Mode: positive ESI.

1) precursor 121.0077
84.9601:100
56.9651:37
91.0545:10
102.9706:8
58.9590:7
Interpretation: Reads as calcium adduct ion (CaC4H5N2+). The spectrum may be mixed. Retention 841 s. Energy setting: 35.

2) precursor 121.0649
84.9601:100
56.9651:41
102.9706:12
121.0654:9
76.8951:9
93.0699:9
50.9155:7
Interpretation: Tentative composition C8H9O+. Possibly formed in the source. Some main peaks are unassigned, so the spectrum may be mixed. The spectrum may be mixed. Retention 838 s. Energy setting: 35.

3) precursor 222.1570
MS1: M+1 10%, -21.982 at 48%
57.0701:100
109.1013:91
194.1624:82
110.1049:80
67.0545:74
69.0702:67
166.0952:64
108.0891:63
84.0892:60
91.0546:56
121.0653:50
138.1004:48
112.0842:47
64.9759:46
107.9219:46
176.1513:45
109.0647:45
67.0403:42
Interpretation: Composition C14H21O2+; not identified further. What was isolated is the M+1 isotope of that ion. Retention 839 s. Energy setting: 35.

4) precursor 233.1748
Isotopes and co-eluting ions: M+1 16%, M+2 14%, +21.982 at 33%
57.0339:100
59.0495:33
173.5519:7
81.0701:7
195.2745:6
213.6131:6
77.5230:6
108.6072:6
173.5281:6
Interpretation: Composition C12H25O4+; not identified further. Retention 839 s. Energy setting: 35.
Possible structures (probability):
  C=CCOCC(C)OCC(C)OCC(C)O as [M+H]+: 0.05
  Tetrapropylene glycol, CC(O)COC(C)COC(C)COC(C)CO as [M+H-H2O]+: 0.05
  other: 0.90
Assigned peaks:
  81.0701 C6H9+
  59.0495 C3H7O+
  57.0339 C3H5O+

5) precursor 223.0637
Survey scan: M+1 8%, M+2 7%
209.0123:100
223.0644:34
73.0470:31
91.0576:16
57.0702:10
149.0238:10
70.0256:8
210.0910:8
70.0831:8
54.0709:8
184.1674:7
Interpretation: Reads as metal adduct ion. Retention 839 s. Energy setting: 35.

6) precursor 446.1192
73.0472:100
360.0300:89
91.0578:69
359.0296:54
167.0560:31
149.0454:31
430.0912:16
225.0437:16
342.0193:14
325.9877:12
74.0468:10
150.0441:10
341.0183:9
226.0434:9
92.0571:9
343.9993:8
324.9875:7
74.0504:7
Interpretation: Reads as siloxane background ion. Retention 839 s. Energy setting: 35.

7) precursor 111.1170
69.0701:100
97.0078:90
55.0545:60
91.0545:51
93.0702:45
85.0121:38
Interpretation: Composition C8H15+; not identified further. The spectrum may be mixed. Retention 841 s. Energy setting: 35.

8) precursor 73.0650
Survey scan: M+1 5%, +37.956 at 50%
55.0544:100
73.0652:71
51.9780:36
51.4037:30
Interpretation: Tentative composition C4H9O+. Retention 839 s. Energy setting: 35.
Possible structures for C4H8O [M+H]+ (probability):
  2-methylpropanal, CC(C)C=O: 0.14
  Butanone, CCC(C)=O: 0.07
  other: 0.79
Assigned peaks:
  73.0652 C4H9O+ (precursor)
  55.0544 C4H7+

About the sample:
Source: Vibrio cholerae
MS platform: Thermo Fusion Orbitrap
Method: rp pos
Material: bacterial cells
Strain: N16961 background
Sample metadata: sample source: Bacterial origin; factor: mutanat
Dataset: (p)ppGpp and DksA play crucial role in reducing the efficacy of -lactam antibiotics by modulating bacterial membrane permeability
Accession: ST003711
